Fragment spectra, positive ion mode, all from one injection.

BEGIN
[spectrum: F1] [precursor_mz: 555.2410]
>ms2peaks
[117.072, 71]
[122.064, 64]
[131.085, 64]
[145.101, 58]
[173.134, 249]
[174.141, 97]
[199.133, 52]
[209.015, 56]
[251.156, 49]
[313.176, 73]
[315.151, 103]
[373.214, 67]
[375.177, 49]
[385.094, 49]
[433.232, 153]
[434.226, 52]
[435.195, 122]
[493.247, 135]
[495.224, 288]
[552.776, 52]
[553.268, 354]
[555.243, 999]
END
Tentative composition C25H40NaO12+. This scan alone may not settle the call. Observed at 307 s.

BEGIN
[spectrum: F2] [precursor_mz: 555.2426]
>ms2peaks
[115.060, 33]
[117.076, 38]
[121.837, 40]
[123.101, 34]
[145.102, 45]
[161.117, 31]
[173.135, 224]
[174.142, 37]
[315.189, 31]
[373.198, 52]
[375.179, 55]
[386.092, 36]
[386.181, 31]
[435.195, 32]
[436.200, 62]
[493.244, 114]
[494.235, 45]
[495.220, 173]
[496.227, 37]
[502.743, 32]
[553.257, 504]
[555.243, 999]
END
Tentative composition C25H40NaO12+. Another ion of the same compound would help confirm this. Observed at 308 s.

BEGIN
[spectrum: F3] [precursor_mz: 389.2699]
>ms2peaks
[145.102, 53]
[147.118, 78]
[199.148, 103] (C15H19+)
[213.164, 41] (C16H21+)
[307.249, 45]
[325.253, 427] (C23H33O+ loss of CH2O2 + H2O)
[326.258, 101]
[335.237, 60] (C24H31O+ loss of 3 H2O)
[353.247, 160] (C24H33O2+ loss of 2 H2O)
[355.265, 108]
[371.259, 999] (C24H35O3+ loss of H2O)
[372.261, 207]
[373.272, 114]
END
Tentatively 3,12-Diketocholanic acid, CC(CCC(=O)O)C1CCC2C3CCC4CC(=O)CCC4(C)C3CC(=O)C12C or a related isomer (C24H36O4, [M+H]+). Class: Steroids and steroid derivatives. Confidence 0.51. Observed at 309 s.
Chance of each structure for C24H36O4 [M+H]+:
3,12-Diketocholanic acid, CC(CCC(=O)O)C1CCC2C3CCC4CC(=O)CCC4(C)C3CC(=O)C12C 32%
7,12-Dioxo-5beta-cholan-24-oic acid, CC(CCC(=O)O)C1CCC2C3C(=O)CC4CCCCC4(C)C3CC(=O)C12C 5%
none of these 63%

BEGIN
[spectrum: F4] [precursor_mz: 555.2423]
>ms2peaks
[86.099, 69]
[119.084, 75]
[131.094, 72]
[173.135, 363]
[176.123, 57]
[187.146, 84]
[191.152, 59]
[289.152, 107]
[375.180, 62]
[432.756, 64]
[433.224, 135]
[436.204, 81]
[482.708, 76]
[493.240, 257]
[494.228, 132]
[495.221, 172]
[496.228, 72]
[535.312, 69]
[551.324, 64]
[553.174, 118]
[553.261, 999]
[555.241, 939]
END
Tentative composition C25H40NaO12+. Another ion of the same compound would help confirm this. Observed at 309 s.

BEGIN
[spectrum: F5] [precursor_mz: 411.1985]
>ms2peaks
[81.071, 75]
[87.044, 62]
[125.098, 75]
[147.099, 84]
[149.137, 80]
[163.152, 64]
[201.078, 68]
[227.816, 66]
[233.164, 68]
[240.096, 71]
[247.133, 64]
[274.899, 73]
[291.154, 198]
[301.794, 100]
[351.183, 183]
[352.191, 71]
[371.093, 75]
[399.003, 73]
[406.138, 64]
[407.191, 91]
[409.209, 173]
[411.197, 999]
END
Tentative composition C19H32NaO8+. Observed at 309 s.

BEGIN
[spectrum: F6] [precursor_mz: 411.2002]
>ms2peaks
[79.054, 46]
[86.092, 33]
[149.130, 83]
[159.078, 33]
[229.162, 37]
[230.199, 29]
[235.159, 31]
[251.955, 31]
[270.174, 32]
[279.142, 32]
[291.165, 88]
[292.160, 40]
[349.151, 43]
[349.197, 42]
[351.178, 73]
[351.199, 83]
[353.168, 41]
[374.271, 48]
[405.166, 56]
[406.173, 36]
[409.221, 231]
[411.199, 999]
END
Ion formula C19H32NaO8+; adduct and structure open. This scan alone may not settle the call. Observed at 311 s.

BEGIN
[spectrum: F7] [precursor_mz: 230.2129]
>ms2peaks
[101.060, 76] (C5H9O2+)
[169.047, 70]
[184.215, 73]
[189.121, 73]
[202.215, 608] (C12H28NO+ loss of CO)
[212.208, 219]
[228.186, 81]
[230.211, 999] (C13H28NO2+ (precursor))
END
Tentative composition C13H28NO2+. Confidence 0.66. Observed at 311 s.

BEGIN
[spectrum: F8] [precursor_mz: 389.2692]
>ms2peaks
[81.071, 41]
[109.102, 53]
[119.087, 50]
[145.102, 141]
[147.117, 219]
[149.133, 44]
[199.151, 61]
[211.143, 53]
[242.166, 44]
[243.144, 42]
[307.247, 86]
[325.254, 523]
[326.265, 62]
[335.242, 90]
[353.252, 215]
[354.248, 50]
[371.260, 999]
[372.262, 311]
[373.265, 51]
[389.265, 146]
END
Ion formula C24H37O4+; adduct and structure open. This scan alone may not settle the call. Observed at 312 s.

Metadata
Organism or sample type: Homo sapiens
Instrument: maXis
Study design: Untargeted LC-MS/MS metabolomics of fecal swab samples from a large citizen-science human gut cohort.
Material: feces
Extract: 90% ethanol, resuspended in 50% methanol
Clinical group: unhealthy (not otherwise specified)
Project: AmericanGut3K dataset
Accession: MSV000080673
